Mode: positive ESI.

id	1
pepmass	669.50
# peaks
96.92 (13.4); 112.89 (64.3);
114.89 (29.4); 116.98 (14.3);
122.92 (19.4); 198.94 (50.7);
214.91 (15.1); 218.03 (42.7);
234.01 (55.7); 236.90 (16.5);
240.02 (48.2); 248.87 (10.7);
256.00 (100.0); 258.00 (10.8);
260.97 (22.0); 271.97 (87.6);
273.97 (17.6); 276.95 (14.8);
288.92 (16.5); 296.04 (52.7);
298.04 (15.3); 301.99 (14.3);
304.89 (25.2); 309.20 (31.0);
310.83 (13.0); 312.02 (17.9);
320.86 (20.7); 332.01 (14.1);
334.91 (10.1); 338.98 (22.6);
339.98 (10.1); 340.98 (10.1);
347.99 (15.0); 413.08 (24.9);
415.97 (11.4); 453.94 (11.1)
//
Reads as inorganic or metal-containing ion. This scan alone may not settle the call. Confidence 0.78. RT = 2.3 min

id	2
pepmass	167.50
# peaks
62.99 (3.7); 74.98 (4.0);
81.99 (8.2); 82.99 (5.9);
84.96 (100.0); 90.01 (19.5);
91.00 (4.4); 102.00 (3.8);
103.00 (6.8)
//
Reads as inorganic or metal-containing ion. This scan alone may not settle the call. Confidence 0.78. RT = 2.3 min

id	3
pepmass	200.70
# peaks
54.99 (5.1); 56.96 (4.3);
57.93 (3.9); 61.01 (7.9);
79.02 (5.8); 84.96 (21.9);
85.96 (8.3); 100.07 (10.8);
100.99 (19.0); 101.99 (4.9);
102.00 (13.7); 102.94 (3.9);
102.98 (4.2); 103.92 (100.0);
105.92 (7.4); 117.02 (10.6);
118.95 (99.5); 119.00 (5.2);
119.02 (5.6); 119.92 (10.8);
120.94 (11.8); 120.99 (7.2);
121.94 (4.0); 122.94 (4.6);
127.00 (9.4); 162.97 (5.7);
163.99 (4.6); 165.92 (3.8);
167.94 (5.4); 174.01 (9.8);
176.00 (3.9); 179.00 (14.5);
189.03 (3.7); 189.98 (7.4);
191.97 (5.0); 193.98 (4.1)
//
Reads as inorganic or metal-containing ion. This scan alone may not settle the call. Confidence 0.78. RT = 2.3 min

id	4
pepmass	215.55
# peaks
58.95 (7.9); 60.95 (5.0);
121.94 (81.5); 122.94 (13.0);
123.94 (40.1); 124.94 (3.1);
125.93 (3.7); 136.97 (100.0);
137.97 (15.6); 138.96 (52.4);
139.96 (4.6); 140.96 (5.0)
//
Reads as inorganic or metal-containing ion. Confidence 0.80. RT = 2.3 min

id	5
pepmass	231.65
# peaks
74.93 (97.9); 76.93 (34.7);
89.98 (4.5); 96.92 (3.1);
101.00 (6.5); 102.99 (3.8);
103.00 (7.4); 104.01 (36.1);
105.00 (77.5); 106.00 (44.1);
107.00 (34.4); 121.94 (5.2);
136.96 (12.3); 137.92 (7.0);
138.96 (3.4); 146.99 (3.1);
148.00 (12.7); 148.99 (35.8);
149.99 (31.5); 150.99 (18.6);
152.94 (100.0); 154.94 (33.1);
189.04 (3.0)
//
Reads as inorganic or metal-containing ion. Confidence 0.80. RT = 2.3 min

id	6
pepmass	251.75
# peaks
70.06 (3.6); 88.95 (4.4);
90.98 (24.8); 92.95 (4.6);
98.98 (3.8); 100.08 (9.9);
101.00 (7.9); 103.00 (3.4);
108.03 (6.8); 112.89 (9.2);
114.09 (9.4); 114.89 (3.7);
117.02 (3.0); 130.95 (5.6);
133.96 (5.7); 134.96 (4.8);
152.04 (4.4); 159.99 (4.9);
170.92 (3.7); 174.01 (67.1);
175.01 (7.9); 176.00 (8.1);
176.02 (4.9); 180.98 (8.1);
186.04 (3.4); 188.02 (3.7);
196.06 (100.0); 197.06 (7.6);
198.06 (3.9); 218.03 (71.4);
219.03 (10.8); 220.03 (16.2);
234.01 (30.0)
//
Reads as inorganic or metal-containing ion. This scan alone may not settle the call. Confidence 0.78. RT = 2.3 min

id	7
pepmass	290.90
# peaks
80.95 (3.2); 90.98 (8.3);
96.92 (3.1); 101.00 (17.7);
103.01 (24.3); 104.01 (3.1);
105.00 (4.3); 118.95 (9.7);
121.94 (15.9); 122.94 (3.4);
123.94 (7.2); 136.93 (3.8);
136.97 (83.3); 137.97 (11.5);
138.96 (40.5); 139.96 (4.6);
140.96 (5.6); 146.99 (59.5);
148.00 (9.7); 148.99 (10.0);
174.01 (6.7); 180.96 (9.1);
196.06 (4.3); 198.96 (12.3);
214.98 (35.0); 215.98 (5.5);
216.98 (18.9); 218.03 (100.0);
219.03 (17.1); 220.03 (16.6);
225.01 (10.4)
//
Reads as inorganic or metal-containing ion. Confidence 0.80. RT = 2.3 min

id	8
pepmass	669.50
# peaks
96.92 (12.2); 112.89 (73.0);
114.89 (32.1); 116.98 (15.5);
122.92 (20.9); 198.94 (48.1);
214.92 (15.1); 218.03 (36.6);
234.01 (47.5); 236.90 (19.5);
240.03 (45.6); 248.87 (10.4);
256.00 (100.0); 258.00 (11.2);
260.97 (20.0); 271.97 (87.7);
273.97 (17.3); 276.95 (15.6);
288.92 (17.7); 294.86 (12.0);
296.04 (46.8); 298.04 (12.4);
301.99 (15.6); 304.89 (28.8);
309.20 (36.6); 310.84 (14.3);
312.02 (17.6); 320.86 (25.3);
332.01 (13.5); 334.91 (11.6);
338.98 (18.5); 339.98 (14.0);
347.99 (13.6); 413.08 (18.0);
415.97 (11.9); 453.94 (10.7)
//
Reads as inorganic or metal-containing ion. Confidence 0.80. RT = 2.3 min

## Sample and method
Species: Brachypodium distachyon
Acquired on: TripleTOF 6600
Preparation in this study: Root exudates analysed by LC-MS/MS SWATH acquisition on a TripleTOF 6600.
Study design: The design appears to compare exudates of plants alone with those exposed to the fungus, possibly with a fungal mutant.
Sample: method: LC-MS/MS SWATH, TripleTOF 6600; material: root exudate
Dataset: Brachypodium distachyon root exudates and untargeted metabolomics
